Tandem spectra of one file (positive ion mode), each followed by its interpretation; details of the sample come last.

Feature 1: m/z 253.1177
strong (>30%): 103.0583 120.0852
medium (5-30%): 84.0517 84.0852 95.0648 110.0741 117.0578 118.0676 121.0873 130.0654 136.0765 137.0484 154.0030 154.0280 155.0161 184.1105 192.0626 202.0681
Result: Ion formula probably C12H17N2O4+. A better scan would help confirm this. Some main peaks are unassigned, so the spectrum may be mixed. It comes off at 1.6 min.

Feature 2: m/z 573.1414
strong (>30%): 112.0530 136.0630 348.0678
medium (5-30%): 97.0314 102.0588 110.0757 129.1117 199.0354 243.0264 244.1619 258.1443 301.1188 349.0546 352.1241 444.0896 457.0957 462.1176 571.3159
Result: Tentatively Nc1ccn(C2OC(COP(=O)(O)OCC3OC(n4cnc5c(N)ncnc54)C(O)C3O)C(O)C2O)c(=O)n1 or a related isomer (C19H25N8O11P, [M+H]+). It comes off at 1.7 min.
Possible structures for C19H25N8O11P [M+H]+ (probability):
- Nc1ccn(C2OC(COP(=O)(O)OC3C(CO)OC(n4cnc5c(N)ncnc54)C3O)C(O)C2O)c(=O)n1, p=23%
- CpA, Nc1ccn(C2OC(CO)C(OP(=O)(O)OCC3OC(n4cnc5c(N)ncnc54)C(O)C3O)C2O)c(=O)n1, p=21%
- Nc1ccn(C2OC(COP(=O)(O)OC3C(O)C(CO)OC3n3cnc4c(N)ncnc43)C(O)C2O)c(=O)n1, p=11%
- Nc1ccn(C2OC(CO)C(O)C2OP(=O)(O)OCC2OC(n3cnc4c(N)ncnc43)C(O)C2O)c(=O)n1, p=8%
- Nc1ccn(C2OC(COP(=O)(O)OCC3OC(n4cnc5c(N)ncnc54)C(O)C3O)C(O)C2O)c(=O)n1, p=3%
- other, p=34%

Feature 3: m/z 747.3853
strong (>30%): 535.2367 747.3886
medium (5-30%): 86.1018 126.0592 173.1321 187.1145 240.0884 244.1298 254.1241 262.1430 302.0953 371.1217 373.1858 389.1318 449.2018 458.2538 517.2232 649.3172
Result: Likely formula C31H54N8O13 ([M+H]+, ion C31H55N8O13+). A better scan would help confirm this. It comes off at 1.7 min.
Possible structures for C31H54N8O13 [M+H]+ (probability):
- CC(C)CC(NC(=O)C(N)C(C)C)C(=O)NC(CO)C(=O)NCC(=O)NC(CCC(=O)O)C(=O)NC(CC(=O)O)C(=O)NC(CCCCN)C(=O)O, p=28%
- CCC(C)C(NC(=O)C(N)C(C)C)C(=O)NC(CO)C(=O)NCC(=O)NC(CCC(=O)O)C(=O)NC(CC(=O)O)C(=O)NC(CCCCN)C(=O)O (in silico), p=6%
- CC(C)CC(NC(=O)C(N)C(C)C)C(=O)NC(CO)C(=O)NC(C)C(=O)NC(CC(=O)O)C(=O)NC(CC(=O)O)C(=O)NC(CCCCN)C(=O)O, p=3%
- other, p=63%

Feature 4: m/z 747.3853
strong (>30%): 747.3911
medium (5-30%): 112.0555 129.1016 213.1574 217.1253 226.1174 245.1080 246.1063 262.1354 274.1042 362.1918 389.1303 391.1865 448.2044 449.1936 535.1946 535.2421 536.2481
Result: Likely formula C31H54N8O13 ([M+H]+, ion C31H55N8O13+). A better scan would help confirm this. It comes off at 1.8 min.
Possible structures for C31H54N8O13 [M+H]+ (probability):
- CC(C)CC(NC(=O)C(N)C(C)C)C(=O)NC(CO)C(=O)NCC(=O)NC(CCC(=O)O)C(=O)NC(CC(=O)O)C(=O)NC(CCCCN)C(=O)O, p=28%
- CCC(C)C(NC(=O)C(N)C(C)C)C(=O)NC(CO)C(=O)NCC(=O)NC(CCC(=O)O)C(=O)NC(CC(=O)O)C(=O)NC(CCCCN)C(=O)O (in silico), p=6%
- CC(C)CC(NC(=O)C(N)C(C)C)C(=O)NC(CO)C(=O)NC(C)C(=O)NC(CC(=O)O)C(=O)NC(CC(=O)O)C(=O)NC(CCCCN)C(=O)O, p=3%
- other, p=63%

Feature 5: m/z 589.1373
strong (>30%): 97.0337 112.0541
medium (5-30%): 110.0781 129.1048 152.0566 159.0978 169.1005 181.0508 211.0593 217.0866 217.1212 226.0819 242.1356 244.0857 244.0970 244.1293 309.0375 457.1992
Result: Composition C19H26N8O12P+; not identified further. Some main peaks are unassigned, so the spectrum may be mixed. It comes off at 1.8 min.

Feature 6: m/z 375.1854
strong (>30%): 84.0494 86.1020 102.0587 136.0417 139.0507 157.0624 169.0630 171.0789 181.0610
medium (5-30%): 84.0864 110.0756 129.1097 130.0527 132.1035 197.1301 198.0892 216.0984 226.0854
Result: Composition C15H27N4O7+; not identified further. A better scan would help confirm this. It comes off at 2.1 min.

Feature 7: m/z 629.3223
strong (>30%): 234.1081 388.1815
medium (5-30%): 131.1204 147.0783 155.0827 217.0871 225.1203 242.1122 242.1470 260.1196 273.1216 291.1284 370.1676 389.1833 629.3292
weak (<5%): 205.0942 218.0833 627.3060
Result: Likely formula C26H44N8O10 ([M+H]+, ion C26H45N8O10+). It comes off at 2.2 min.

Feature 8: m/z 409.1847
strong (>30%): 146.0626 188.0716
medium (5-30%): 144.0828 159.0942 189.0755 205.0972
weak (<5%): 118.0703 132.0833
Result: Likely formula C22H24N4O4 ([M+H]+, ion C22H25N4O4+). A better scan would help confirm this. It comes off at 2.2 min.

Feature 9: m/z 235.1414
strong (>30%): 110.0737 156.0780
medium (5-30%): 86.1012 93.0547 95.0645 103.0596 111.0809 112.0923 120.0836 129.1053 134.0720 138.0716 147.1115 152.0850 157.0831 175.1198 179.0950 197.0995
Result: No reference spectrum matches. Formula: undetermined. Fragments with one fitting formula: 111.0809 C7H11O+. It comes off at 2.2 min.

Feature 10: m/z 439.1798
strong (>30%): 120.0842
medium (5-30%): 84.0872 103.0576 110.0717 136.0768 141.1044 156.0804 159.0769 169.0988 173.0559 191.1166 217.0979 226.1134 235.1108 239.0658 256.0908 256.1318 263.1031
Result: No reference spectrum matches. Formula: undetermined. Fragments with one fitting formula: 173.0559 C6H9N2O4+, 159.0769 C6H11N2O3+, 136.0768 C8H10NO+, 110.0717 C5H8N3+. It comes off at 2.2 min.

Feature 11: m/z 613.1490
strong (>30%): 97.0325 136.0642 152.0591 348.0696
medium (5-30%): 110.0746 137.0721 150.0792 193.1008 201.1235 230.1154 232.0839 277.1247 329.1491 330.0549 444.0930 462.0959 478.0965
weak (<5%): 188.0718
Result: Likely formula C20H25N10O11P ([M+H]+, ion C20H26N10O11P+). Class: Purine nucleotides. It comes off at 2.3 min.
Possible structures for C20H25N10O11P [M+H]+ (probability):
- Nc1nc2c(ncn2C2OC(CO)C(OP(=O)(O)OCC3OC(n4cnc5c(N)ncnc54)C(O)C3O)C2O)c(=O)[nH]1, p=14%
- Nc1nc2c(ncn2C2OC(CO)C(O)C2OP(=O)(O)OCC2OC(n3cnc4c(N)ncnc43)C(O)C2O)c(=O)[nH]1, p=10%
- Nc1nc2c(ncn2C2OC(COP(=O)(O)OC3C(CO)OC(n4cnc5c(N)ncnc54)C3O)C(O)C2O)c(=O)[nH]1, p=8%
- other, p=68%

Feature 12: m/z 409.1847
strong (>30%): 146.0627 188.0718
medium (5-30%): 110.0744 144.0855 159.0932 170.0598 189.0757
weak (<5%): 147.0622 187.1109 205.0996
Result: Likely formula C22H24N4O4 ([M+H]+, ion C22H25N4O4+). A better scan would help confirm this. It comes off at 2.3 min.

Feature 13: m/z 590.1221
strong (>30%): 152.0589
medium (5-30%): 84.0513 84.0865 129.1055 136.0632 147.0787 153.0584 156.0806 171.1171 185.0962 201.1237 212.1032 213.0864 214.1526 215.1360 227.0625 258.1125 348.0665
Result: Tentatively Nc1nc2c(ncn2C2OC(CO)C(OP(=O)(O)OCC3OC(n4ccc(=O)[nH]c4=O)C(O)C3O)C2O)c(=O)[nH]1 or a related isomer (C19H24N7O13P, [M+H]+). Class: Purine nucleotides. It comes off at 2.3 min.
Possible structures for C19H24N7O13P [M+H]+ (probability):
- Nc1nc2c(ncn2C2OC(CO)C(OP(=O)(O)OCC3OC(n4ccc(=O)[nH]c4=O)C(O)C3O)C2O)c(=O)[nH]1, p=21%
- N=c1nc(O)c2ncn(C3OC(COP(=O)(O)OC4C(O)C(CO)OC4n4ccc(O)nc4=O)C(O)C3O)c2[nH]1, p=16%
- Nc1nc2c(ncn2C2OC(COP(=O)(O)OC3C(CO)OC(n4ccc(=O)[nH]c4=O)C3O)C(O)C2O)c(=O)[nH]1, p=9%
- Nc1nc2c(ncn2C2OC(CO)C(OP(=O)(O)OC3C(CO)OC(n4ccc(=O)[nH]c4=O)C3O)C2O)c(=O)[nH]1, p=4%
- Nc1nc2c(ncn2C2OC(CO)C(O)C2OP(=O)(O)OC2C(CO)OC(n3ccc(=O)[nH]c3=O)C2O)c(=O)[nH]1, p=4%
- other, p=46%

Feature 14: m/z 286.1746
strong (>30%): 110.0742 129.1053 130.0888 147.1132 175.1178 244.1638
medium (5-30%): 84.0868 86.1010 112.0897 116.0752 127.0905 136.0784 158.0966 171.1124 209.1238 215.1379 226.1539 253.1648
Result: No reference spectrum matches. Formula: undetermined. Fragments with one fitting formula: 147.1132 C6H15N2O2+. It comes off at 2.4 min.

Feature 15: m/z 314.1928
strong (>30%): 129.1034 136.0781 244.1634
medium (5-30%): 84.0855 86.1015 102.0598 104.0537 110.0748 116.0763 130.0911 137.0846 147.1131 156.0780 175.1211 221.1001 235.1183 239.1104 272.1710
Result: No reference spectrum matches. Formula: undetermined. Fragments with one fitting formula: 147.1131 C6H15N2O2+, 129.1034 C6H13N2O+. It comes off at 2.4 min.

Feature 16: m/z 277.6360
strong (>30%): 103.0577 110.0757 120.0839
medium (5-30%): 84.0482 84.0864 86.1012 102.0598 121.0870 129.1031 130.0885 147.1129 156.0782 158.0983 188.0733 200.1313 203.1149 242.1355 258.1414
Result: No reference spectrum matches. Formula: undetermined. It comes off at 2.4 min.

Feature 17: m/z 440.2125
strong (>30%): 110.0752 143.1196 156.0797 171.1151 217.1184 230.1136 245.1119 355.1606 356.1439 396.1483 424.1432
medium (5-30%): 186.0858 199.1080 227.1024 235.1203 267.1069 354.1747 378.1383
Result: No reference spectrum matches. Formula: undetermined. It comes off at 2.5 min.

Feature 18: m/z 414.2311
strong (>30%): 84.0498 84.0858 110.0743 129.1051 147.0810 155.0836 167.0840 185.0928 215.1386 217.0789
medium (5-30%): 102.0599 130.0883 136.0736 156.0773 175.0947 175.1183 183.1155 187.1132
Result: Ion formula probably C18H32N5O6+. A better scan would help confirm this. It comes off at 2.5 min.

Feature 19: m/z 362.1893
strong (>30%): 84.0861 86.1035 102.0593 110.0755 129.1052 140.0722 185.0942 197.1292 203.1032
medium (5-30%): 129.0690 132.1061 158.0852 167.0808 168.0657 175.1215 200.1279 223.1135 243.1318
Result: Composition C15H28N3O7+; not identified further. A better scan would help confirm this. Some main peaks are unassigned, so the spectrum may be mixed. It comes off at 2.6 min.

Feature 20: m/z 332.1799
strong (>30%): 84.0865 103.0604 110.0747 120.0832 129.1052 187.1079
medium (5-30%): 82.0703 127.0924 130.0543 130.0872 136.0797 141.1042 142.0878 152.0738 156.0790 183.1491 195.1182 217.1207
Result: Ion formula probably C14H26N3O6+. This spectrum alone may not be enough to confirm it. Some main peaks are unassigned, so the spectrum may be mixed. It comes off at 2.6 min.

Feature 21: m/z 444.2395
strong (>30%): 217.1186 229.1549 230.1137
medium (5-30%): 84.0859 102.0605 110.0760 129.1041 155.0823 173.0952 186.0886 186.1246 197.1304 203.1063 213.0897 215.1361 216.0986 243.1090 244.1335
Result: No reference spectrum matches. Formula: undetermined. Fragments with one fitting formula: 155.0823 C7H11N2O2+. It comes off at 2.6 min.

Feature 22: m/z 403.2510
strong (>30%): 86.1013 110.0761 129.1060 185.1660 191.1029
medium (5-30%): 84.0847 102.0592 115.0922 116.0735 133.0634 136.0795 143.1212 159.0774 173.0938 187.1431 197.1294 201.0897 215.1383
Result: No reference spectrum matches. Formula: undetermined. It comes off at 2.6 min.

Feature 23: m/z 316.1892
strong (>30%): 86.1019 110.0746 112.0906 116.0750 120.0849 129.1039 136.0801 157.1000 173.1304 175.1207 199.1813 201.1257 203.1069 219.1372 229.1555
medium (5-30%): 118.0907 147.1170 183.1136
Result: Ion formula probably C19H26NO3+. This spectrum alone may not be enough to confirm it. Some main peaks are unassigned, so the spectrum may be mixed. It comes off at 2.7 min.

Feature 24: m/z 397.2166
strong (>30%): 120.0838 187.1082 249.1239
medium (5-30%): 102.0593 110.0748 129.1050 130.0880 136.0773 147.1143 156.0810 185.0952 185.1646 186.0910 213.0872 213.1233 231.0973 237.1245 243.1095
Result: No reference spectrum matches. Formula: undetermined. Fragments with one fitting formula: 156.0810 C11H10N+. It comes off at 2.7 min.

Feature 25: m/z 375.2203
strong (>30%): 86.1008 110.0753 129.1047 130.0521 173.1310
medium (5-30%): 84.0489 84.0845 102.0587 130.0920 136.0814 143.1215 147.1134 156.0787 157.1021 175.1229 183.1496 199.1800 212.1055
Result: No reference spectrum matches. Formula: undetermined. Fragments with one fitting formula: 157.1021 C12H13+, 147.1134 C6H15N2O2+. It comes off at 2.7 min.

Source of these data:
Species: Mus musculus
MS platform: maXis 4G
Study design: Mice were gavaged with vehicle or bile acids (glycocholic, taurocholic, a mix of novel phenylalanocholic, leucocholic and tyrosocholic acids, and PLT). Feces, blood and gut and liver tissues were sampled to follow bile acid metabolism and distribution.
Run details: treatment: taurocholic acid gavage; material: duodenum; extract: methanol-water (7:3)
Title: Bile acids gavage experiment
Tags: bile acids, mice
